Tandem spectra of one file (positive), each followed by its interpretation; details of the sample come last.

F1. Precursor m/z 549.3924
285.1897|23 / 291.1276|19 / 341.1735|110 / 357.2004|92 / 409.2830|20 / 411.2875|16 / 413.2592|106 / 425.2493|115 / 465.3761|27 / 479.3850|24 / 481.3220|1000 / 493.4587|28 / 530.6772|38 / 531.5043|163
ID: Ion formula probably C36H53O4+. Much of the strong signal is not assigned to this ion. Eluted at 18.4 min.

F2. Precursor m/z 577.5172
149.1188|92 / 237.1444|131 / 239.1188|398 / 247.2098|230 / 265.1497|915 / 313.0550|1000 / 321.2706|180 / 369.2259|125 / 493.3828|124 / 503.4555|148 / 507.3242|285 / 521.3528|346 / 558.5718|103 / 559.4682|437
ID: Ion formula C37H69O4+; adduct and structure open. A better scan would help confirm this. Much of the strong signal is not assigned to this ion. Eluted at 17.9 min.

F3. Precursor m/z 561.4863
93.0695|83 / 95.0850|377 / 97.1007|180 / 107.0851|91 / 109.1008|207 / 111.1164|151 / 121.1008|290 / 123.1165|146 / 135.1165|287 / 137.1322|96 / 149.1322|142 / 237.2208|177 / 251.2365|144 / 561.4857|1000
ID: Ion formula probably C36H65O4+. Eluted at 18.4 min.
Peak formulas, by exact mass: m/z 93.0695 C7H9+; m/z 95.0850 C7H11+; m/z 97.1007 C7H13+; m/z 107.0851 C8H11+; m/z 109.1008 C8H13+; m/z 111.1164 C8H15+; m/z 121.1008 C9H13+; m/z 123.1165 C9H15+; m/z 135.1165 C10H15+; m/z 137.1322 C10H17+; m/z 149.1322 C11H17+; m/z 237.2208 C16H29O+; m/z 251.2365 C17H31O+; m/z 561.4857 precursor

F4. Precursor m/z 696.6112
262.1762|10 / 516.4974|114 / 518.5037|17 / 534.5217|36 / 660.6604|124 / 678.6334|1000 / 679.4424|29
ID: Likely inorganic or metal-containing ion. Eluted at 18.1 min.

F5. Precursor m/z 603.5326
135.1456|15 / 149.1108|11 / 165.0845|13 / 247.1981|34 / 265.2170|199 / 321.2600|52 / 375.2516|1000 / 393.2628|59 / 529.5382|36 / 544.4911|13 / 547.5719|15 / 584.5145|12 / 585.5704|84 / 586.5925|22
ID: Ion formula probably C39H71O4+. A better scan would help confirm this. Much of the strong signal is not assigned to this ion. Eluted at 18.1 min.

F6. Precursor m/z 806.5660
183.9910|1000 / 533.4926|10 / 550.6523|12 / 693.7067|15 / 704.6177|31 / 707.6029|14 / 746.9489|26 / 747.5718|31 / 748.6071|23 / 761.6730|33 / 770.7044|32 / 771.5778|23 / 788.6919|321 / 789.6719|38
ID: Ion formula probably C46H81NO8P+. Eluted at 18.2 min.
Peak formulas, by exact mass: m/z 183.9910 C7H5O4P+•

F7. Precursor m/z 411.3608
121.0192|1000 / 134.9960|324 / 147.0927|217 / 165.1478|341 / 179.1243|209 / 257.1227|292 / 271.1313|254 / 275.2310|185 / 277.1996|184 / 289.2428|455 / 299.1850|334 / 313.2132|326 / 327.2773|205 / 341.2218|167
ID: Ion formula C29H47O+; adduct and structure open. A better scan would help confirm this. Much of the strong signal is not assigned to this ion. Eluted at 18.2 min.

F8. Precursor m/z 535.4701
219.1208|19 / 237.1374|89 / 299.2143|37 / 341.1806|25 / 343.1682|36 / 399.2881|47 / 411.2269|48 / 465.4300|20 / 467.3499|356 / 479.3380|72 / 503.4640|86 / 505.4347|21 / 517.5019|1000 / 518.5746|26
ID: Ion formula C34H63O4+; adduct and structure open. A better scan would help confirm this. Much of the strong signal is not assigned to this ion. Eluted at 18.1 min.

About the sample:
Source given for the study: soil microbial community
Mass spectrometer: LTQ Orbitrap Velos Pro
Study design: Arid grassland soil was dried at 45 C for 7 days to simulate summer drought, then wet to 19% water content. The soil lipidome was profiled over the first 180 min after wet-up, compared with the dry soil at 0 min.
Material: arid grassland soil
Time: 180 min after wet-up
Method: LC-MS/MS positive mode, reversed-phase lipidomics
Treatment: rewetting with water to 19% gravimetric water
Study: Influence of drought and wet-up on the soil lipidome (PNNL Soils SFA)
